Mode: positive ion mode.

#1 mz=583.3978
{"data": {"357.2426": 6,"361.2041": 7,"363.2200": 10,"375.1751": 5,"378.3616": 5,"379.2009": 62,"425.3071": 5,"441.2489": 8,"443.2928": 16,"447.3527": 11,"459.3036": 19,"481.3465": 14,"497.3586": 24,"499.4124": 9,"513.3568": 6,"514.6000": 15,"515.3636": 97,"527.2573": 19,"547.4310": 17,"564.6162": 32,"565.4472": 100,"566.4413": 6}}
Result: Composition C36H55O6+; not identified further. This scan alone may not settle the call. Some main peaks are unassigned, so the spectrum may be mixed. It comes off at 643 s.

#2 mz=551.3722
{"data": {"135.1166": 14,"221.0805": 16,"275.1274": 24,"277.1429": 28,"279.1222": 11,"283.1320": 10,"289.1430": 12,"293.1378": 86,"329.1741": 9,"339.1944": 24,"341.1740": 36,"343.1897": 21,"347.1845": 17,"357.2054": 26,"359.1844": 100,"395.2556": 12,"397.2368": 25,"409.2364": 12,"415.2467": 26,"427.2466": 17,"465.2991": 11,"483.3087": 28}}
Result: Ion formula probably C35H51O5+. Class: Prenol lipids. (p = 0.76). It comes off at 647 s.
Peaks: m/z 135.1166 C10H15+; m/z 221.0805 C12H13O4+; m/z 275.1274 C16H19O4+; m/z 277.1429 C16H21O4+; m/z 279.1222 C15H19O5+; m/z 283.1320 C18H19O3+; m/z 289.1430 C17H21O4+; m/z 293.1378 C16H21O5+; m/z 329.1741 C20H25O4+; m/z 339.1944 C22H27O3+; m/z 341.1740 C21H25O4+; m/z 343.1897 C21H27O4+; m/z 347.1845 C20H27O5+; m/z 357.2054 C22H29O4+ (loss of C13H22O); m/z 359.1844 C21H27O5+ (loss of C14H24); m/z 395.2556 C26H35O3+ (loss of C9H16O2); m/z 397.2368 C25H33O4+ (loss of C10H18O); m/z 409.2364 C26H33O4+ (loss of C9H18O); m/z 415.2467 C25H35O5+ (loss of C10H16); m/z 427.2466 C26H35O5+ (loss of C9H16); m/z 465.2991 C30H41O4+ (loss of C5H10O); m/z 483.3087 C30H43O5+ (loss of C5H8)

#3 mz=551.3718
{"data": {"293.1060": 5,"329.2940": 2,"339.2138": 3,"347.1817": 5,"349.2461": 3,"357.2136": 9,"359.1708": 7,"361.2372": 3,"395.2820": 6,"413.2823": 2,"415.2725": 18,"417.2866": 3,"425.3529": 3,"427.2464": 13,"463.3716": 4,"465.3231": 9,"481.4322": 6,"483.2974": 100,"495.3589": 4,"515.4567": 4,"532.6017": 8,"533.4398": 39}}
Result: Ion formula probably C35H51O5+. This scan alone may not settle the call. Some main peaks are unassigned, so the spectrum may be mixed. It comes off at 637 s.

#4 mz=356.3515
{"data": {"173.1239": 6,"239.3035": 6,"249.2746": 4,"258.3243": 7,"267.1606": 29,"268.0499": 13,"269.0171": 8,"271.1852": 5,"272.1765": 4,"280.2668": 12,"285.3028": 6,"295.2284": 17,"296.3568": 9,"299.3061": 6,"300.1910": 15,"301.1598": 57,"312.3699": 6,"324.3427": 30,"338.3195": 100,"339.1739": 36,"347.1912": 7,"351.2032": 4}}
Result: Ion formula probably C22H46NO2+. It comes off at 637 s.

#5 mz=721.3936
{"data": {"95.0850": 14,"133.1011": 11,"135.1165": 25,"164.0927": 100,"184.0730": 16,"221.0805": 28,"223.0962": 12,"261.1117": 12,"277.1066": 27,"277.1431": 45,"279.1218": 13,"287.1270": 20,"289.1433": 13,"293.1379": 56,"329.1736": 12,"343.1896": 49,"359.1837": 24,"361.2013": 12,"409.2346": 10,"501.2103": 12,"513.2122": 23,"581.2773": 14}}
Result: Small ions: 164.0927 C7H10N5+, 135.1165 C10H15+, 133.1011 C10H13+, 95.0850 C7H11+. No formula scored well. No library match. It comes off at 635 s.

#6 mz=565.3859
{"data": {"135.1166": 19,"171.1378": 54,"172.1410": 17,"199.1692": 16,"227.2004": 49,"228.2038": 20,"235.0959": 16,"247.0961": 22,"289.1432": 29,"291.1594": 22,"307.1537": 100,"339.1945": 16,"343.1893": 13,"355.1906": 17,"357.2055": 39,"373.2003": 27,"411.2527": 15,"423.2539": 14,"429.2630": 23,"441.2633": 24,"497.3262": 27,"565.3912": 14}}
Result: Ion formula probably C36H53O5+. (p = 0.74). It comes off at 649 s.
Peaks: m/z 135.1166 C10H15+; m/z 171.1378 C10H19O2+; m/z 199.1692 C12H23O2+; m/z 227.2004 C14H27O2+; m/z 235.0959 C13H15O4+; m/z 247.0961 C14H15O4+; m/z 289.1432 C17H21O4+; m/z 291.1594 C17H23O4+; m/z 307.1537 C17H23O5+; m/z 339.1945 C22H27O3+; m/z 343.1893 C21H27O4+; m/z 355.1906 C22H27O4+; m/z 357.2055 C22H29O4+; m/z 373.2003 C22H29O5+ (loss of C14H24); m/z 411.2527 C26H35O4+ (loss of C10H18O); m/z 429.2630 C26H37O5+ (loss of C10H16); m/z 441.2633 C27H37O5+ (loss of C9H16); m/z 497.3262 C31H45O5+ (loss of C5H8); m/z 565.3912 C36H53O5+ precursor

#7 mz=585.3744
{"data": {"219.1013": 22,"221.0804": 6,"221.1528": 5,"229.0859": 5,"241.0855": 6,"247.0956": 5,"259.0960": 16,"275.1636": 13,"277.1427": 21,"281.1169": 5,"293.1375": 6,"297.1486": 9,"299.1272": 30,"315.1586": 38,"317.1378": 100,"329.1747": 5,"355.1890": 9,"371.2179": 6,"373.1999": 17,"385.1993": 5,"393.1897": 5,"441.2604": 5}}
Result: Ion formula probably C35H53O7+. (p = 0.78). It comes off at 641 s.
Peaks: m/z 219.1013 C13H15O3+; m/z 221.0804 C12H13O4+; m/z 221.1528 C14H21O2+; m/z 229.0859 C14H13O3+; m/z 241.0855 C15H13O3+; m/z 247.0956 C14H15O4+; m/z 259.0960 C15H15O4+; m/z 275.1636 C17H23O3+; m/z 277.1427 C16H21O4+; m/z 281.1169 C18H17O3+; m/z 293.1375 C16H21O5+; m/z 297.1486 C19H21O3+; m/z 299.1272 C18H19O4+; m/z 315.1586 C19H23O4+; m/z 317.1378 C18H21O5+; m/z 329.1747 C20H25O4+; m/z 355.1890 C22H27O4+; m/z 373.1999 C22H29O5+; m/z 385.1993 C23H29O5+; m/z 393.1897 C21H29O7+ (loss of C14H24); m/z 441.2604 C27H37O5+ (loss of C8H16O2)

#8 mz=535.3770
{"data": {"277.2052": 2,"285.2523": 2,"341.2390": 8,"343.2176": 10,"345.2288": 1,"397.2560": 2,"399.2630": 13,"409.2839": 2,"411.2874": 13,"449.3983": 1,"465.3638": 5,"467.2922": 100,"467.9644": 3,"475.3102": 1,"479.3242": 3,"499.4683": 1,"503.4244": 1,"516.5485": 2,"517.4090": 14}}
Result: Ion formula probably C35H51O4+. This scan alone may not settle the call. Some main peaks are unassigned, so the spectrum may be mixed. It comes off at 639 s.

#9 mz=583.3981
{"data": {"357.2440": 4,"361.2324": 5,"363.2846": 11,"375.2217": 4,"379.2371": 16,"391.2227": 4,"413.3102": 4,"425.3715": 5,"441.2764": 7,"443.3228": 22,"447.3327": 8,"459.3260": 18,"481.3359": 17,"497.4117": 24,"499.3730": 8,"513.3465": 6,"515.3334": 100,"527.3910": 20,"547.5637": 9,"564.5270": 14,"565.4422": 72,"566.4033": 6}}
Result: Composition C36H55O6+; not identified further. This scan alone may not settle the call. Some main peaks are unassigned, so the spectrum may be mixed. It comes off at 633 s.

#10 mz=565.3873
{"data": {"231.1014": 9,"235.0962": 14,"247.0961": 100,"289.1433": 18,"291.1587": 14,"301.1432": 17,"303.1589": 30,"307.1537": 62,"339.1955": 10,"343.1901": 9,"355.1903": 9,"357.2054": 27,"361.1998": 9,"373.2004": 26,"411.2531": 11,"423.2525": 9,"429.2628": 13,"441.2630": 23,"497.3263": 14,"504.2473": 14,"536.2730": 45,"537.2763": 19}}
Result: Likely formula C36H52O5 ([M+H]+, ion C36H53O5+). (p = 0.73). It comes off at 638 s.
Peaks: m/z 231.1014 C14H15O3+; m/z 235.0962 C13H15O4+; m/z 247.0961 C14H15O4+; m/z 289.1433 C17H21O4+; m/z 291.1587 C17H23O4+; m/z 301.1432 C18H21O4+; m/z 303.1589 C18H23O4+; m/z 307.1537 C17H23O5+; m/z 339.1955 C22H27O3+; m/z 343.1901 C21H27O4+; m/z 355.1903 C22H27O4+; m/z 357.2054 C22H29O4+; m/z 361.1998 C21H29O5+; m/z 373.2004 C22H29O5+ (loss of C14H24); m/z 411.2531 C26H35O4+ (loss of C10H18O); m/z 423.2525 C27H35O4+ (loss of C9H18O); m/z 429.2628 C26H37O5+ (loss of C10H16); m/z 441.2630 C27H37O5+ (loss of C9H16); m/z 497.3263 C31H45O5+ (loss of C5H8)

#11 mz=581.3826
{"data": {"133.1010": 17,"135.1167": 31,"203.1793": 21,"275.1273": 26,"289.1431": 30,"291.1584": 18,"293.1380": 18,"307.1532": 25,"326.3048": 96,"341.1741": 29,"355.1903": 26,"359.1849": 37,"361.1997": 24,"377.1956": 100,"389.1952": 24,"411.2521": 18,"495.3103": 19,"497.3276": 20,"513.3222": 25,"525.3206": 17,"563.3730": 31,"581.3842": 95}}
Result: Ion formula probably C36H53O6+. (p = 0.88). It comes off at 633 s.
Peaks: m/z 133.1010 C10H13+; m/z 135.1167 C10H15+; m/z 203.1793 C15H23+; m/z 275.1273 C16H19O4+; m/z 289.1431 C17H21O4+; m/z 291.1584 C17H23O4+; m/z 293.1380 C16H21O5+; m/z 307.1532 C17H23O5+; m/z 341.1741 C21H25O4+; m/z 355.1903 C22H27O4+; m/z 359.1849 C21H27O5+; m/z 361.1997 C21H29O5+; m/z 377.1956 C21H29O6+; m/z 389.1952 C22H29O6+ (loss of C14H24); m/z 411.2521 C26H35O4+ (loss of C10H18O2); m/z 495.3103 C31H43O5+ (loss of C5H10O); m/z 525.3206 C32H45O6+ (loss of C4H8); m/z 563.3730 C36H51O5+ (loss of H2O); m/z 581.3842 C36H53O6+ precursor

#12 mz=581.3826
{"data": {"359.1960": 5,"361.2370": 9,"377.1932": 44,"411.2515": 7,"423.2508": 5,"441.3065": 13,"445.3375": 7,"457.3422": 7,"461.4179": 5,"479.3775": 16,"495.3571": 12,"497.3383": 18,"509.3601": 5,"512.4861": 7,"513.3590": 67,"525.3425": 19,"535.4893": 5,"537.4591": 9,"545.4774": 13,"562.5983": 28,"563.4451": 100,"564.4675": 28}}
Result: Ion formula probably C36H53O6+. This scan alone may not settle the call. Some main peaks are unassigned, so the spectrum may be mixed. It comes off at 633 s.

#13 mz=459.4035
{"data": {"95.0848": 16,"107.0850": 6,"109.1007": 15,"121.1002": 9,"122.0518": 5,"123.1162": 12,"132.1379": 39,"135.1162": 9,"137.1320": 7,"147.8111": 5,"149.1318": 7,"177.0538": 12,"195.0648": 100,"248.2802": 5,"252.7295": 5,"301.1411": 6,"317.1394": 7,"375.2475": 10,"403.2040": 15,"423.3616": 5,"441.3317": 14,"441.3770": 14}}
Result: Ion formula probably C27H55O5+. This scan alone may not settle the call. It comes off at 647 s.

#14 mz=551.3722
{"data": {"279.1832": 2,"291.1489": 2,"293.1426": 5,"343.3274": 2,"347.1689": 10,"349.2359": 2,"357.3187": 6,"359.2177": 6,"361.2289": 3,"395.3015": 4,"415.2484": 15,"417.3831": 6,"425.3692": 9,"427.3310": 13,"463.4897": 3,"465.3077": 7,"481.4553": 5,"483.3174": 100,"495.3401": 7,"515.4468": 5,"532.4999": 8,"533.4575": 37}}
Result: Ion formula probably C35H51O5+. This scan alone may not settle the call. Some main peaks are unassigned, so the spectrum may be mixed. It comes off at 647 s.

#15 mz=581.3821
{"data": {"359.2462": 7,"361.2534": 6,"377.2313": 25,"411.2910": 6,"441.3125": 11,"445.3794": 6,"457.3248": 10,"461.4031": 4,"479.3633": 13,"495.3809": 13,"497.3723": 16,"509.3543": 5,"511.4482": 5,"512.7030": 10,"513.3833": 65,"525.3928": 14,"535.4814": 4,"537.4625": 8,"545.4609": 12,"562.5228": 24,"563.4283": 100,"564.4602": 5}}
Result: Ion formula probably C36H53O6+. This scan alone may not settle the call. Some main peaks are unassigned, so the spectrum may be mixed. It comes off at 643 s.

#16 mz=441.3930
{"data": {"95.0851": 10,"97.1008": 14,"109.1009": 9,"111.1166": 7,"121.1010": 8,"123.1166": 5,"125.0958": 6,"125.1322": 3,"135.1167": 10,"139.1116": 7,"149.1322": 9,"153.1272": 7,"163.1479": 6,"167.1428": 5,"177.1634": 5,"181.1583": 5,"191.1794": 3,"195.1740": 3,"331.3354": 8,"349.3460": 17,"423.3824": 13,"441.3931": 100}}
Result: Tentatively the lipid MG 24:1 (C27H52O4, [M+H]+). (p = 0.67). It comes off at 652 s.
Peaks: m/z 95.0851 C7H11+; m/z 97.1008 C7H13+; m/z 109.1009 C8H13+; m/z 111.1166 C8H15+; m/z 121.1010 C9H13+; m/z 123.1166 C9H15+; m/z 125.0958 C8H13O+; m/z 125.1322 C9H17+; m/z 135.1167 C10H15+; m/z 139.1116 C9H15O+; m/z 149.1322 C11H17+; m/z 153.1272 C10H17O+; m/z 163.1479 C12H19+; m/z 167.1428 C11H19O+; m/z 177.1634 C13H21+; m/z 181.1583 C12H21O+; m/z 191.1794 C14H23+; m/z 195.1740 C13H23O+; m/z 331.3354 C24H43+ (loss of C3H10O4); m/z 349.3460 C24H45O+ (loss of C3H8O3); m/z 423.3824 C27H51O3+ (loss of H2O); m/z 441.3931 C27H53O4+ precursor

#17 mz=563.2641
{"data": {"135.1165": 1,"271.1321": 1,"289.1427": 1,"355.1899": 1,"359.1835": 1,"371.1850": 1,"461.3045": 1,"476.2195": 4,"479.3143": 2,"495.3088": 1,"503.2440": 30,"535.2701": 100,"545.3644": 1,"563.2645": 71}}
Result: Ion formula probably C34H35N4O4+. Class: Tetrapyrroles and derivatives. (p = 0.82). It comes off at 637 s.
Peaks: m/z 535.2701 C33H35N4O3+ (loss of CO); m/z 563.2645 C34H35N4O4+ precursor
Candidates for C34H34N4O4 [M+H]+, with the chance of each: C=CC1=C(C)c2cc3[nH]c(cc4nc(cc5[nH]c(cc1n2)c(C)c5CCC(=O)O)C(CCOC=O)=C4C)c(C)c3C=C, p=0.20; other, p=0.80

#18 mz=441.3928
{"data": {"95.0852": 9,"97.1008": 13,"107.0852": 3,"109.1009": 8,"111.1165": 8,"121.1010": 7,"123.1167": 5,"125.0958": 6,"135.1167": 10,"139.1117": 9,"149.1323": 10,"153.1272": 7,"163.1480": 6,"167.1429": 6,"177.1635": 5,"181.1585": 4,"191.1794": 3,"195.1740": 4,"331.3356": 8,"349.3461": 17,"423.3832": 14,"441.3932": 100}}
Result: Tentatively the lipid MG 24:1 (C27H52O4, [M+H]+). (p = 0.67). It comes off at 642 s.
Peaks: m/z 95.0852 C7H11+; m/z 97.1008 C7H13+; m/z 107.0852 C8H11+; m/z 109.1009 C8H13+; m/z 111.1165 C8H15+; m/z 121.1010 C9H13+; m/z 123.1167 C9H15+; m/z 125.0958 C8H13O+; m/z 135.1167 C10H15+; m/z 139.1117 C9H15O+; m/z 149.1323 C11H17+; m/z 153.1272 C10H17O+; m/z 163.1480 C12H19+; m/z 167.1429 C11H19O+; m/z 177.1635 C13H21+; m/z 181.1585 C12H21O+; m/z 191.1794 C14H23+; m/z 195.1740 C13H23O+; m/z 331.3356 C24H43+ (loss of C3H10O4); m/z 349.3461 C24H45O+ (loss of C3H8O3); m/z 423.3832 C27H51O3+ (loss of H2O); m/z 441.3932 C27H53O4+ precursor

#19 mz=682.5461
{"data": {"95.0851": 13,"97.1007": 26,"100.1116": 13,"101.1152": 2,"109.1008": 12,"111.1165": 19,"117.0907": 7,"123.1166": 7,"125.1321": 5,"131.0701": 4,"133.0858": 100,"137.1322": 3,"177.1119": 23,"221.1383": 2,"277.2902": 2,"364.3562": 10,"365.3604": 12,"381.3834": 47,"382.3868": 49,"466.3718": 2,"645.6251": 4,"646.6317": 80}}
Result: Likely inorganic or metal-containing ion. This scan alone may not settle the call. (p = 0.78). It comes off at 641 s.

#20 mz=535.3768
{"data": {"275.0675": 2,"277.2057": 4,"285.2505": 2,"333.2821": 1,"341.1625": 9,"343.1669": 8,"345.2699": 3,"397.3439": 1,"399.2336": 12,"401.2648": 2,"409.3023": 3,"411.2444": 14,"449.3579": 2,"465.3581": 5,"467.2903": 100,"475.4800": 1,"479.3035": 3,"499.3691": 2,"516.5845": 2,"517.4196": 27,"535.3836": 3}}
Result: Ion formula probably C35H51O4+. This scan alone may not settle the call. Some main peaks are unassigned, so the spectrum may be mixed. It comes off at 648 s.

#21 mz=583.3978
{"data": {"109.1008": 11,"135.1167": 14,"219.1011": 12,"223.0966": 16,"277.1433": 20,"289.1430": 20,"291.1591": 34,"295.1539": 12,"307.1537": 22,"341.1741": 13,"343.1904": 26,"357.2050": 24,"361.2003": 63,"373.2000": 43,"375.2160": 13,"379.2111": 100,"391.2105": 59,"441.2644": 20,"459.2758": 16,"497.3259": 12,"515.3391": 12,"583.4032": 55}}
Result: Candidate ion formulas, none certain: C36H55O6+ (88% of fragment height). If C36H55O6+: assigned ions: 497.3259 C31H45O5+, 391.2105 C22H31O6+, 379.2111 C21H31O6+, 375.2160 C22H31O5+, 373.2000 C22H29O5+, 361.2003 C21H29O5+, 357.2050 C22H29O4+, 343.1904 C21H27O4+, 341.1741 C21H25O4+, 307.1537 C17H23O5+, 295.1539 C16H23O5+, 291.1591 C17H23O4+, 289.1430 C17H21O4+, 277.1433 C16H21O4+, 223.0966 C12H15O4+, 219.1011 C13H15O3+, 135.1167 C10H15+, 109.1008 C8H13+. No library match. It comes off at 643 s.

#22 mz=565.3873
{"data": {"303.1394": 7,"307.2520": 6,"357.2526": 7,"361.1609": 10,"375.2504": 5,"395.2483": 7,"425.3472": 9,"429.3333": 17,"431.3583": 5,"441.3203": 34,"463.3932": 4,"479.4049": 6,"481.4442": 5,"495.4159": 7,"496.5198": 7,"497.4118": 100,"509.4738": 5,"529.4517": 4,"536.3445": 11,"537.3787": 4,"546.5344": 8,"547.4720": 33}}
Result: Composition C36H53O5+; not identified further. This scan alone may not settle the call. Some main peaks are unassigned, so the spectrum may be mixed. It comes off at 639 s.

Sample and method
Source given for the study: soil microbial community
Acquired on: LTQ Orbitrap Velos Pro
Material: arid grassland soil
Method: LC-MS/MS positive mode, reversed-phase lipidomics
Time: 180 min after wet-up
Treatment: rewetting with water to 19% gravimetric water
Project: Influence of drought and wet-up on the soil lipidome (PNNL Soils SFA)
